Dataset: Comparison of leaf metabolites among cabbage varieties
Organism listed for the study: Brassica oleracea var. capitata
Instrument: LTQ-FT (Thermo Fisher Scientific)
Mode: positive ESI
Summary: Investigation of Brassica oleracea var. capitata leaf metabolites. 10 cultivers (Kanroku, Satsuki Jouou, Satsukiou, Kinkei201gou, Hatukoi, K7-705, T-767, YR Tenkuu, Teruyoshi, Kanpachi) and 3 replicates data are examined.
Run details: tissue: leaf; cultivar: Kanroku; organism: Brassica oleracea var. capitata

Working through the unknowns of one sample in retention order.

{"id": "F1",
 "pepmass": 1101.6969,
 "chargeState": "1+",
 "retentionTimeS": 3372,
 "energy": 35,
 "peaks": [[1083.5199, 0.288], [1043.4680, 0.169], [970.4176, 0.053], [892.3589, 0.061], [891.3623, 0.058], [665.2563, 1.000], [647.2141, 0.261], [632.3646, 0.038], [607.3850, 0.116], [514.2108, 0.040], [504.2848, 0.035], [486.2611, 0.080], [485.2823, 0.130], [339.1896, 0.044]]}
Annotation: [M+H]+ of C60H92N8O11; a weak lead is Aureobasidin A, CCC(C)C1NC(=O)C2CCCN2C(=O)C(Cc2ccccc2)N(C)C(=O)C(Cc2ccccc2)NC(=O)C(C(C)C)N(C)C(=O)C(C(C)CC)OC(=O)C(C(C)(C)O)N(C)C(=O)C(CC(C)C)NC(=O)C(C(C)C)N(C)C1=O or something close to it. This scan alone may not settle the call.
Peak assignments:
m/z 647.2141 C31H31N6O10+
m/z 665.2563 C32H37N6O10+
Chance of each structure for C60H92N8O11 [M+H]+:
Aureobasidin A, CCC(C)C1NC(=O)C2CCCN2C(=O)C(Cc2ccccc2)N(C)C(=O)C(Cc2ccccc2)NC(=O)C(C(C)C)N(C)C(=O)C(C(C)CC)OC(=O)C(C(C)(C)O)N(C)C(=O)C(CC(C)C)NC(=O)C(C(C)C)N(C)C1=O (52%)
CCC(C)C1OC(=O)C(C(C)(C)O)N(C)C(=O)C(CC(C)C)NC(=O)C(C(C)C)N(C)C(=O)C(CC(C)C)NC(=O)C2CCCN2C(=O)C(Cc2ccccc2)N(C)C(=O)C(Cc2ccccc2)NC(=O)C(C(C)C)N(C)C1=O (10%)
CCC(C)C1N=C(O)C2CCCN2C(=O)C(C(O)c2ccccc2)N(C)C(=O)C(Cc2ccccc2)N=C(O)C(C(C)C)N(C)C(=O)C(C(C)CC)OC(=O)C(C(C)C)N(C)C(=O)C(CC(C)C)N=C(O)C(C(C)C)N(C)C1=O (4%)
CCC(C)C1NC(=O)C2CCCN2C(=O)C(Cc2ccccc2)N(C)C(=O)C(Cc2ccccc2)NC(=O)C(C(C)C)N(C)C(=O)C(C(C)CC)OC(=O)C(C(O)CC)N(C)C(=O)C(CC(C)C)NC(=O)C(C(C)C)N(C)C1=O (4%)
CCC(C)C1NC(=O)C2CCCN2C(=O)C(Cc2ccccc2)N(C)C(=O)C(Cc2ccccc2)NC(=O)C(C(C)C)N(C)C(=O)C(C(C)CC)OC(=O)C(C(C)CO)N(C)C(=O)C(CC(C)C)NC(=O)C(C(C)C)N(C)C1=O (3%)
not listed (27%)

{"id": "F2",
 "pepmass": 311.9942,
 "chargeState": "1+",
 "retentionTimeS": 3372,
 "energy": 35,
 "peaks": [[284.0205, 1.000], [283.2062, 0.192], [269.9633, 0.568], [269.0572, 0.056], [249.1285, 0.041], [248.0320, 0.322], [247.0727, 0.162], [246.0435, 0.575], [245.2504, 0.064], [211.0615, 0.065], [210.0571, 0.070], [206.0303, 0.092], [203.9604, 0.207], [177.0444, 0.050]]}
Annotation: Likely inorganic or metal-containing ion. This scan alone may not settle the call.

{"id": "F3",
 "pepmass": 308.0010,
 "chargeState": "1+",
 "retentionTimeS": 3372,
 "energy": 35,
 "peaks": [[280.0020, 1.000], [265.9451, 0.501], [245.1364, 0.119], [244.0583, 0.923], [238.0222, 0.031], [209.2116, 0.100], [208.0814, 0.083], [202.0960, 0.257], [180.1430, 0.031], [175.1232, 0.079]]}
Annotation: Likely inorganic or metal-containing ion. This scan alone may not settle the call.

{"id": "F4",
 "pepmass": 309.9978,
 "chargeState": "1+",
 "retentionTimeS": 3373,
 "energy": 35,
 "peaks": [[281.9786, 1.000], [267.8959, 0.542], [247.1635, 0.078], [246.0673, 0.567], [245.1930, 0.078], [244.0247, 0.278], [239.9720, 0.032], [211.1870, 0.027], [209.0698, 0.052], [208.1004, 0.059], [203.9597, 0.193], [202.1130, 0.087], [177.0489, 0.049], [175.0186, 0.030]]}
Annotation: Likely inorganic or metal-containing ion. This scan alone may not settle the call.

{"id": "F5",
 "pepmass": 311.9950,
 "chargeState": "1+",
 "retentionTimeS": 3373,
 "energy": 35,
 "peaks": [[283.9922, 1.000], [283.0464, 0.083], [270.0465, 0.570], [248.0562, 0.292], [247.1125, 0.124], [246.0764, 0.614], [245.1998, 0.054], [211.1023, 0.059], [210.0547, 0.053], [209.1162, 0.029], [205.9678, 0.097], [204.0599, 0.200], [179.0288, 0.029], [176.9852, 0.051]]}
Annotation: Likely inorganic or metal-containing ion. This scan alone may not settle the call.

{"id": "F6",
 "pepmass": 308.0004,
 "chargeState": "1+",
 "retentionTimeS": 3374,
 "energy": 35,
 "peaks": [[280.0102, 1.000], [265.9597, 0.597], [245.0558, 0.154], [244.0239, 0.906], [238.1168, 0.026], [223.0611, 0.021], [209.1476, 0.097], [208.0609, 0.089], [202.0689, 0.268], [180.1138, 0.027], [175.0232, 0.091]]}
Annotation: Likely inorganic or metal-containing ion. This scan alone may not settle the call.

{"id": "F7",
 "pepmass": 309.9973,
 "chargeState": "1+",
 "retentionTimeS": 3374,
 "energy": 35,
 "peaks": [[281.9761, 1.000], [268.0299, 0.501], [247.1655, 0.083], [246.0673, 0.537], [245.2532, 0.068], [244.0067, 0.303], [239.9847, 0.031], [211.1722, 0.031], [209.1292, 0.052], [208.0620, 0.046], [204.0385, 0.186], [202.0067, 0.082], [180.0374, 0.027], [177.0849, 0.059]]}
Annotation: Likely inorganic or metal-containing ion. This scan alone may not settle the call.

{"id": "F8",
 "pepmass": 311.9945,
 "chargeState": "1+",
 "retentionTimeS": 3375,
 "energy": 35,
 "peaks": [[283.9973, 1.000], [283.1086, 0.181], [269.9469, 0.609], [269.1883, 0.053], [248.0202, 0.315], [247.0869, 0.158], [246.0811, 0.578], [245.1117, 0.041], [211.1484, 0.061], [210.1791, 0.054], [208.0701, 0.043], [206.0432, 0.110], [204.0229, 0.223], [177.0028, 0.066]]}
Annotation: Likely inorganic or metal-containing ion. This scan alone may not settle the call.

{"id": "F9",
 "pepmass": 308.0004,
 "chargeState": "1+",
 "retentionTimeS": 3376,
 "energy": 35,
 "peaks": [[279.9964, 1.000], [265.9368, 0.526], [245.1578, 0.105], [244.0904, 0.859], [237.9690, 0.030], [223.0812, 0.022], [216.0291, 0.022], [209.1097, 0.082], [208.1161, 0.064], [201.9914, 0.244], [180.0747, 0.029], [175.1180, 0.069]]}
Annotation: Likely inorganic or metal-containing ion. This scan alone may not settle the call.

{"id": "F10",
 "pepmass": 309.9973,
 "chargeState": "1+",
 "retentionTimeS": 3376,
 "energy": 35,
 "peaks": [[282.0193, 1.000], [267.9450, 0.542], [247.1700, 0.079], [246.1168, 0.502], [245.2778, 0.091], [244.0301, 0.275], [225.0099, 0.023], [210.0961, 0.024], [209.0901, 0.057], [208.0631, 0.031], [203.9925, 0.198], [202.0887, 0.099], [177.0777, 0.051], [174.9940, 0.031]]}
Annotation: Likely inorganic or metal-containing ion. This scan alone may not settle the call.

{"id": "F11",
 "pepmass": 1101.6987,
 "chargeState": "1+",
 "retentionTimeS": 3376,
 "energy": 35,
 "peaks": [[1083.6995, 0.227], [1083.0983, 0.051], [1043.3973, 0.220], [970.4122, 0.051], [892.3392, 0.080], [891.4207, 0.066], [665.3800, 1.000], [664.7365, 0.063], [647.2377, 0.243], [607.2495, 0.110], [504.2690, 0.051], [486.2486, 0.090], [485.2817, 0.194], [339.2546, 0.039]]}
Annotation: [M+H]+ of C60H92N8O11; a weak lead is Aureobasidin A, CCC(C)C1NC(=O)C2CCCN2C(=O)C(Cc2ccccc2)N(C)C(=O)C(Cc2ccccc2)NC(=O)C(C(C)C)N(C)C(=O)C(C(C)CC)OC(=O)C(C(C)(C)O)N(C)C(=O)C(CC(C)C)NC(=O)C(C(C)C)N(C)C1=O or something close to it. This scan alone may not settle the call.
Chance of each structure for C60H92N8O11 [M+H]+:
Aureobasidin A, CCC(C)C1NC(=O)C2CCCN2C(=O)C(Cc2ccccc2)N(C)C(=O)C(Cc2ccccc2)NC(=O)C(C(C)C)N(C)C(=O)C(C(C)CC)OC(=O)C(C(C)(C)O)N(C)C(=O)C(CC(C)C)NC(=O)C(C(C)C)N(C)C1=O (52%)
CCC(C)C1OC(=O)C(C(C)(C)O)N(C)C(=O)C(CC(C)C)NC(=O)C(C(C)C)N(C)C(=O)C(CC(C)C)NC(=O)C2CCCN2C(=O)C(Cc2ccccc2)N(C)C(=O)C(Cc2ccccc2)NC(=O)C(C(C)C)N(C)C1=O (10%)
CCC(C)C1N=C(O)C2CCCN2C(=O)C(C(O)c2ccccc2)N(C)C(=O)C(Cc2ccccc2)N=C(O)C(C(C)C)N(C)C(=O)C(C(C)CC)OC(=O)C(C(C)C)N(C)C(=O)C(CC(C)C)N=C(O)C(C(C)C)N(C)C1=O (4%)
CCC(C)C1NC(=O)C2CCCN2C(=O)C(Cc2ccccc2)N(C)C(=O)C(Cc2ccccc2)NC(=O)C(C(C)C)N(C)C(=O)C(C(C)CC)OC(=O)C(C(O)CC)N(C)C(=O)C(CC(C)C)NC(=O)C(C(C)C)N(C)C1=O (4%)
CCC(C)C1NC(=O)C2CCCN2C(=O)C(Cc2ccccc2)N(C)C(=O)C(Cc2ccccc2)NC(=O)C(C(C)C)N(C)C(=O)C(C(C)CC)OC(=O)C(C(C)CO)N(C)C(=O)C(CC(C)C)NC(=O)C(C(C)C)N(C)C1=O (3%)
not listed (27%)

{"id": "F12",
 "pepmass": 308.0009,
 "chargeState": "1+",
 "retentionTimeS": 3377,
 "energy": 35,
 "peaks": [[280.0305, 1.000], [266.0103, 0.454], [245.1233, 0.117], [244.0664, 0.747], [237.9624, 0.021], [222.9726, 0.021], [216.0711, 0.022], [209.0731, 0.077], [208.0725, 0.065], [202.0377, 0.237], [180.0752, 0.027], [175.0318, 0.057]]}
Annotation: Likely inorganic or metal-containing ion. This scan alone may not settle the call.

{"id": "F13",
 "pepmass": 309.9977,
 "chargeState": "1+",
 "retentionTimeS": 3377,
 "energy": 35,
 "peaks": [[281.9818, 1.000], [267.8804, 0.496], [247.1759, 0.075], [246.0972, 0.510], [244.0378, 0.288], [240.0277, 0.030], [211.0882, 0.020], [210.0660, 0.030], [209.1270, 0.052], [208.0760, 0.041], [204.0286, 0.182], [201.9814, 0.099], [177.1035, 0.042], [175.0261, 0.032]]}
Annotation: Likely inorganic or metal-containing ion. This scan alone may not settle the call.

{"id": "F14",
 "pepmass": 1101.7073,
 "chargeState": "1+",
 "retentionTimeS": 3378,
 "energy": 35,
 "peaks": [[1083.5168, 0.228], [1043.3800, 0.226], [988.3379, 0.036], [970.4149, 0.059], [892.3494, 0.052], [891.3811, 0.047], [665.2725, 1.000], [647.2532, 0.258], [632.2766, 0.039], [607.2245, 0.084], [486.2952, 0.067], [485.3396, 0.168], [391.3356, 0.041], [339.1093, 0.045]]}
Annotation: [M+H]+ of C60H92N8O11; a weak lead is Aureobasidin A, CCC(C)C1NC(=O)C2CCCN2C(=O)C(Cc2ccccc2)N(C)C(=O)C(Cc2ccccc2)NC(=O)C(C(C)C)N(C)C(=O)C(C(C)CC)OC(=O)C(C(C)(C)O)N(C)C(=O)C(CC(C)C)NC(=O)C(C(C)C)N(C)C1=O or something close to it. This scan alone may not settle the call.
Chance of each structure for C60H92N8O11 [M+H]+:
Aureobasidin A, CCC(C)C1NC(=O)C2CCCN2C(=O)C(Cc2ccccc2)N(C)C(=O)C(Cc2ccccc2)NC(=O)C(C(C)C)N(C)C(=O)C(C(C)CC)OC(=O)C(C(C)(C)O)N(C)C(=O)C(CC(C)C)NC(=O)C(C(C)C)N(C)C1=O (52%)
CCC(C)C1OC(=O)C(C(C)(C)O)N(C)C(=O)C(CC(C)C)NC(=O)C(C(C)C)N(C)C(=O)C(CC(C)C)NC(=O)C2CCCN2C(=O)C(Cc2ccccc2)N(C)C(=O)C(Cc2ccccc2)NC(=O)C(C(C)C)N(C)C1=O (10%)
CCC(C)C1N=C(O)C2CCCN2C(=O)C(C(O)c2ccccc2)N(C)C(=O)C(Cc2ccccc2)N=C(O)C(C(C)C)N(C)C(=O)C(C(C)CC)OC(=O)C(C(C)C)N(C)C(=O)C(CC(C)C)N=C(O)C(C(C)C)N(C)C1=O (4%)
CCC(C)C1NC(=O)C2CCCN2C(=O)C(Cc2ccccc2)N(C)C(=O)C(Cc2ccccc2)NC(=O)C(C(C)C)N(C)C(=O)C(C(C)CC)OC(=O)C(C(O)CC)N(C)C(=O)C(CC(C)C)NC(=O)C(C(C)C)N(C)C1=O (4%)
CCC(C)C1NC(=O)C2CCCN2C(=O)C(Cc2ccccc2)N(C)C(=O)C(Cc2ccccc2)NC(=O)C(C(C)C)N(C)C(=O)C(C(C)CC)OC(=O)C(C(C)CO)N(C)C(=O)C(CC(C)C)NC(=O)C(C(C)C)N(C)C1=O (3%)
not listed (27%)

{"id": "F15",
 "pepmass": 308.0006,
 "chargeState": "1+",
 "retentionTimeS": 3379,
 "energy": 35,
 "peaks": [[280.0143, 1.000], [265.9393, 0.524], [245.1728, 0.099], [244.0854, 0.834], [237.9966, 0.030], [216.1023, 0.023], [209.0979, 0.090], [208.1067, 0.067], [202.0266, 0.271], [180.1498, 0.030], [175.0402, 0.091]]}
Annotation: Likely inorganic or metal-containing ion. This scan alone may not settle the call.

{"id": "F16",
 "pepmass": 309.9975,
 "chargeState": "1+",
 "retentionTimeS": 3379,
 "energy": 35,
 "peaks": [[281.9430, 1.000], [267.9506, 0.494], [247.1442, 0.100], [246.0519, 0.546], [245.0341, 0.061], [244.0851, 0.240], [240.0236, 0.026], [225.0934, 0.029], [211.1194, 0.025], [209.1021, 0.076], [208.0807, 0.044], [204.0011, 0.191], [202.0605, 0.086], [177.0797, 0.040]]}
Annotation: Likely inorganic or metal-containing ion. This scan alone may not settle the call.

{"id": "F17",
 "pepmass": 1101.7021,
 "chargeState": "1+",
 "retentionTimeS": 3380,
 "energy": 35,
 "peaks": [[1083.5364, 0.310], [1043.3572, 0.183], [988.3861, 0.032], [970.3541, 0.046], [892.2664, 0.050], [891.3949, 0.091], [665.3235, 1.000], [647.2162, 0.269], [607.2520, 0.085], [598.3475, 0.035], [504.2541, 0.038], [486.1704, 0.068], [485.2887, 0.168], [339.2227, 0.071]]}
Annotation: [M+H]+ of C60H92N8O11; a weak lead is Aureobasidin A, CCC(C)C1NC(=O)C2CCCN2C(=O)C(Cc2ccccc2)N(C)C(=O)C(Cc2ccccc2)NC(=O)C(C(C)C)N(C)C(=O)C(C(C)CC)OC(=O)C(C(C)(C)O)N(C)C(=O)C(CC(C)C)NC(=O)C(C(C)C)N(C)C1=O or something close to it. This scan alone may not settle the call.
Peak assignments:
m/z 647.2162 C30H31N8O9+
Chance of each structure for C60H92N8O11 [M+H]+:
Aureobasidin A, CCC(C)C1NC(=O)C2CCCN2C(=O)C(Cc2ccccc2)N(C)C(=O)C(Cc2ccccc2)NC(=O)C(C(C)C)N(C)C(=O)C(C(C)CC)OC(=O)C(C(C)(C)O)N(C)C(=O)C(CC(C)C)NC(=O)C(C(C)C)N(C)C1=O (52%)
CCC(C)C1OC(=O)C(C(C)(C)O)N(C)C(=O)C(CC(C)C)NC(=O)C(C(C)C)N(C)C(=O)C(CC(C)C)NC(=O)C2CCCN2C(=O)C(Cc2ccccc2)N(C)C(=O)C(Cc2ccccc2)NC(=O)C(C(C)C)N(C)C1=O (3%)
not listed (45%)

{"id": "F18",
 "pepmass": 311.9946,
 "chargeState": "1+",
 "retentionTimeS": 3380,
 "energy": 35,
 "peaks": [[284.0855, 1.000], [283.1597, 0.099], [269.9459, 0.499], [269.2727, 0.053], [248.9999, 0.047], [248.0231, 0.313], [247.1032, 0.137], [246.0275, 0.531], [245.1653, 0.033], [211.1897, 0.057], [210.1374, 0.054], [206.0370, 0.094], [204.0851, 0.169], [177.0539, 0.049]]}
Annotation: Likely inorganic or metal-containing ion. This scan alone may not settle the call.

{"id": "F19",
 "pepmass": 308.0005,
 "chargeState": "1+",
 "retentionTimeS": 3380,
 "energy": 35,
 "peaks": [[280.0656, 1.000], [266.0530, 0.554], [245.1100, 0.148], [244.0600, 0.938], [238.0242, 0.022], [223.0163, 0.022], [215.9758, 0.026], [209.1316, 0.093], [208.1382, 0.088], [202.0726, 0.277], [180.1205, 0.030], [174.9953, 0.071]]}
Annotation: Likely inorganic or metal-containing ion. This scan alone may not settle the call.

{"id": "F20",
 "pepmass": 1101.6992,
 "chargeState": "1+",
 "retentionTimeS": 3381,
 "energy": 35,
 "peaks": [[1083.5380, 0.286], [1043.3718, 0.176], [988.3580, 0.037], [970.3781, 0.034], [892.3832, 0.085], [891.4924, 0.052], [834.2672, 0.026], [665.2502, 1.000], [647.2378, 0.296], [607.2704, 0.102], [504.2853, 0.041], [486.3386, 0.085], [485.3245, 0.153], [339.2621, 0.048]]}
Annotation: [M+H]+ of C60H92N8O11; a weak lead is Aureobasidin A, CCC(C)C1NC(=O)C2CCCN2C(=O)C(Cc2ccccc2)N(C)C(=O)C(Cc2ccccc2)NC(=O)C(C(C)C)N(C)C(=O)C(C(C)CC)OC(=O)C(C(C)(C)O)N(C)C(=O)C(CC(C)C)NC(=O)C(C(C)C)N(C)C1=O or something close to it. This scan alone may not settle the call.
Chance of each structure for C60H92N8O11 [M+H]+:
Aureobasidin A, CCC(C)C1NC(=O)C2CCCN2C(=O)C(Cc2ccccc2)N(C)C(=O)C(Cc2ccccc2)NC(=O)C(C(C)C)N(C)C(=O)C(C(C)CC)OC(=O)C(C(C)(C)O)N(C)C(=O)C(CC(C)C)NC(=O)C(C(C)C)N(C)C1=O (52%)
CCC(C)C1OC(=O)C(C(C)(C)O)N(C)C(=O)C(CC(C)C)NC(=O)C(C(C)C)N(C)C(=O)C(CC(C)C)NC(=O)C2CCCN2C(=O)C(Cc2ccccc2)N(C)C(=O)C(Cc2ccccc2)NC(=O)C(C(C)C)N(C)C1=O (10%)
CCC(C)C1N=C(O)C2CCCN2C(=O)C(C(O)c2ccccc2)N(C)C(=O)C(Cc2ccccc2)N=C(O)C(C(C)C)N(C)C(=O)C(C(C)CC)OC(=O)C(C(C)C)N(C)C(=O)C(CC(C)C)N=C(O)C(C(C)C)N(C)C1=O (4%)
CCC(C)C1NC(=O)C2CCCN2C(=O)C(Cc2ccccc2)N(C)C(=O)C(Cc2ccccc2)NC(=O)C(C(C)C)N(C)C(=O)C(C(C)CC)OC(=O)C(C(O)CC)N(C)C(=O)C(CC(C)C)NC(=O)C(C(C)C)N(C)C1=O (4%)
CCC(C)C1NC(=O)C2CCCN2C(=O)C(Cc2ccccc2)N(C)C(=O)C(Cc2ccccc2)NC(=O)C(C(C)C)N(C)C(=O)C(C(C)CC)OC(=O)C(C(C)CO)N(C)C(=O)C(CC(C)C)NC(=O)C(C(C)C)N(C)C1=O (3%)
not listed (27%)

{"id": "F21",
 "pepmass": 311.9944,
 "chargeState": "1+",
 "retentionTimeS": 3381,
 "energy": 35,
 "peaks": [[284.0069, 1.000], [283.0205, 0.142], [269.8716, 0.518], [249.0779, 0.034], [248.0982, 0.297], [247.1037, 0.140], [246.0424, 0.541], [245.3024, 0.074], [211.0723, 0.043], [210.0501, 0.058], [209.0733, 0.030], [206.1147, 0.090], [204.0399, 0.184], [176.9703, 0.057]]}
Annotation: Likely inorganic or metal-containing ion. This scan alone may not settle the call.

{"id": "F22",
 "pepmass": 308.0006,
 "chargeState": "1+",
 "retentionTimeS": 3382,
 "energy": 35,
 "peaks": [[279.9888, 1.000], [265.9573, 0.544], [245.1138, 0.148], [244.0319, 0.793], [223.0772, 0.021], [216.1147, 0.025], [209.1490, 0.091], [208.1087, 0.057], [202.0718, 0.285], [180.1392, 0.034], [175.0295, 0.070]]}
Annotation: Likely inorganic or metal-containing ion. This scan alone may not settle the call.

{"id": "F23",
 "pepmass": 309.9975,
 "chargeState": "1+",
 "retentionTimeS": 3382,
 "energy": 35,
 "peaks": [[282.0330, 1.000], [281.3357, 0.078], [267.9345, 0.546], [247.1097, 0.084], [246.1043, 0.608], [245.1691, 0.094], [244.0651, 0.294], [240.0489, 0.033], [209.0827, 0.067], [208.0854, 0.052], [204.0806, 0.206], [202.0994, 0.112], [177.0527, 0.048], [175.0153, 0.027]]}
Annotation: Likely inorganic or metal-containing ion. This scan alone may not settle the call.

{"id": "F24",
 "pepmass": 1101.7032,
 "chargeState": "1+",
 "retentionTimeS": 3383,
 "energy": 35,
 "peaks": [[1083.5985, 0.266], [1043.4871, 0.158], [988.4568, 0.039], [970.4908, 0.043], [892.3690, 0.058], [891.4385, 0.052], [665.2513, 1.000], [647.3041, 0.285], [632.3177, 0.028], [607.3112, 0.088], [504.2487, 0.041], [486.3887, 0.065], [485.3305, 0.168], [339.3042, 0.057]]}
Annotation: [M+H]+ of C60H92N8O11; a weak lead is Aureobasidin A, CCC(C)C1NC(=O)C2CCCN2C(=O)C(Cc2ccccc2)N(C)C(=O)C(Cc2ccccc2)NC(=O)C(C(C)C)N(C)C(=O)C(C(C)CC)OC(=O)C(C(C)(C)O)N(C)C(=O)C(CC(C)C)NC(=O)C(C(C)C)N(C)C1=O or something close to it. This scan alone may not settle the call.
Peak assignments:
m/z 339.3042 C25H39+
Chance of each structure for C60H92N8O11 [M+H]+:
Aureobasidin A, CCC(C)C1NC(=O)C2CCCN2C(=O)C(Cc2ccccc2)N(C)C(=O)C(Cc2ccccc2)NC(=O)C(C(C)C)N(C)C(=O)C(C(C)CC)OC(=O)C(C(C)(C)O)N(C)C(=O)C(CC(C)C)NC(=O)C(C(C)C)N(C)C1=O (52%)
CCC(C)C1OC(=O)C(C(C)(C)O)N(C)C(=O)C(CC(C)C)NC(=O)C(C(C)C)N(C)C(=O)C(CC(C)C)NC(=O)C2CCCN2C(=O)C(Cc2ccccc2)N(C)C(=O)C(Cc2ccccc2)NC(=O)C(C(C)C)N(C)C1=O (10%)
CCC(C)C1N=C(O)C2CCCN2C(=O)C(C(O)c2ccccc2)N(C)C(=O)C(Cc2ccccc2)N=C(O)C(C(C)C)N(C)C(=O)C(C(C)CC)OC(=O)C(C(C)C)N(C)C(=O)C(CC(C)C)N=C(O)C(C(C)C)N(C)C1=O (4%)
CCC(C)C1NC(=O)C2CCCN2C(=O)C(Cc2ccccc2)N(C)C(=O)C(Cc2ccccc2)NC(=O)C(C(C)C)N(C)C(=O)C(C(C)CC)OC(=O)C(C(O)CC)N(C)C(=O)C(CC(C)C)NC(=O)C(C(C)C)N(C)C1=O (4%)
CCC(C)C1NC(=O)C2CCCN2C(=O)C(Cc2ccccc2)N(C)C(=O)C(Cc2ccccc2)NC(=O)C(C(C)C)N(C)C(=O)C(C(C)CC)OC(=O)C(C(C)CO)N(C)C(=O)C(CC(C)C)NC(=O)C(C(C)C)N(C)C1=O (3%)
not listed (27%)

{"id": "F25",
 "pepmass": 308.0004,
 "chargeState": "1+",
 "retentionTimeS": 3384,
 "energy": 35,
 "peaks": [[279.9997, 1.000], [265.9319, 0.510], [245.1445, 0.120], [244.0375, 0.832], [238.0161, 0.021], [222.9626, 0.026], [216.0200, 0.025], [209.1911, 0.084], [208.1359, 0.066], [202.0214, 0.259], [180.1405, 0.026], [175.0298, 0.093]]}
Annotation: Likely inorganic or metal-containing ion. This scan alone may not settle the call.

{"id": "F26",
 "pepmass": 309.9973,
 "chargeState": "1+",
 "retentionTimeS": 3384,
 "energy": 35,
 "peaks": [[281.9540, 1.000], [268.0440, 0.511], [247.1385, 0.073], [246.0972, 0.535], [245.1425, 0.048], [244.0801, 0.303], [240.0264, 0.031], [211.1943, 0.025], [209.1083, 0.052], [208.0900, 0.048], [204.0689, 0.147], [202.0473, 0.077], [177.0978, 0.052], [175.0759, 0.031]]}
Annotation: Likely inorganic or metal-containing ion. This scan alone may not settle the call.

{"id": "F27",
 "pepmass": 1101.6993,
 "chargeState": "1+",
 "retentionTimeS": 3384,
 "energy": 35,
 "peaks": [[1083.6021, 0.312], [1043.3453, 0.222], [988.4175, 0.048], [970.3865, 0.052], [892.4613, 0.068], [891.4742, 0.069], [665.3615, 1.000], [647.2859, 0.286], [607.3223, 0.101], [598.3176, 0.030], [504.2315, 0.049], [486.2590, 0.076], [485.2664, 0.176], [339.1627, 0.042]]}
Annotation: [M+H]+ of C60H92N8O11; a weak lead is Aureobasidin A, CCC(C)C1NC(=O)C2CCCN2C(=O)C(Cc2ccccc2)N(C)C(=O)C(Cc2ccccc2)NC(=O)C(C(C)C)N(C)C(=O)C(C(C)CC)OC(=O)C(C(C)(C)O)N(C)C(=O)C(CC(C)C)NC(=O)C(C(C)C)N(C)C1=O or something close to it. Class: Peptidomimetics. This scan alone may not settle the call.
Chance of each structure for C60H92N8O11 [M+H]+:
Aureobasidin A, CCC(C)C1NC(=O)C2CCCN2C(=O)C(Cc2ccccc2)N(C)C(=O)C(Cc2ccccc2)NC(=O)C(C(C)C)N(C)C(=O)C(C(C)CC)OC(=O)C(C(C)(C)O)N(C)C(=O)C(CC(C)C)NC(=O)C(C(C)C)N(C)C1=O (52%)
CCC(C)C1OC(=O)C(C(C)(C)O)N(C)C(=O)C(CC(C)C)NC(=O)C(C(C)C)N(C)C(=O)C(CC(C)C)NC(=O)C2CCCN2C(=O)C(Cc2ccccc2)N(C)C(=O)C(Cc2ccccc2)NC(=O)C(C(C)C)N(C)C1=O (8%)
CCC(C)C1N=C(O)C2CCCN2C(=O)C(C(O)c2ccccc2)N(C)C(=O)C(Cc2ccccc2)N=C(O)C(C(C)C)N(C)C(=O)C(C(C)CC)OC(=O)C(C(C)C)N(C)C(=O)C(CC(C)C)N=C(O)C(C(C)C)N(C)C1=O (5%)
CCC(C)C1NC(=O)C2CCCN2C(=O)C(Cc2ccccc2)N(C)C(=O)C(Cc2ccccc2)NC(=O)C(C(C)C)N(C)C(=O)C(C(C)CC)OC(=O)C(C(O)CC)N(C)C(=O)C(CC(C)C)NC(=O)C(C(C)C)N(C)C1=O (4%)
CCC(C)C1NC(=O)C2CCCN2C(=O)C(Cc2ccccc2)N(C)C(=O)C(Cc2ccccc2)NC(=O)C(C(C)C)N(C)C(=O)C(C(C)CC)OC(=O)C(C(C)CO)N(C)C(=O)C(CC(C)C)NC(=O)C(C(C)C)N(C)C1=O (4%)
not listed (27%)

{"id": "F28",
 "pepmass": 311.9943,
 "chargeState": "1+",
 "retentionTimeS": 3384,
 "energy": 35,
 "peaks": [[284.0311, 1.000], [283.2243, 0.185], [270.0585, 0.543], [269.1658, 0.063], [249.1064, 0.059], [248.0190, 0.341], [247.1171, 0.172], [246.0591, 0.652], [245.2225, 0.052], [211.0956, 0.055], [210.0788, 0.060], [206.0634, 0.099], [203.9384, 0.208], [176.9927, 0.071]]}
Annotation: Likely inorganic or metal-containing ion. This scan alone may not settle the call.

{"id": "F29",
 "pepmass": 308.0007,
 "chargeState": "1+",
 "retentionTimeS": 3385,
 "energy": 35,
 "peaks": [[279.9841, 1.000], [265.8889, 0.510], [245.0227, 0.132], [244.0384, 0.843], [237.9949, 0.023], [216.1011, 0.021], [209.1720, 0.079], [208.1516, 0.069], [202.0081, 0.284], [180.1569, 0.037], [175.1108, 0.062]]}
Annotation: Likely inorganic or metal-containing ion. This scan alone may not settle the call.
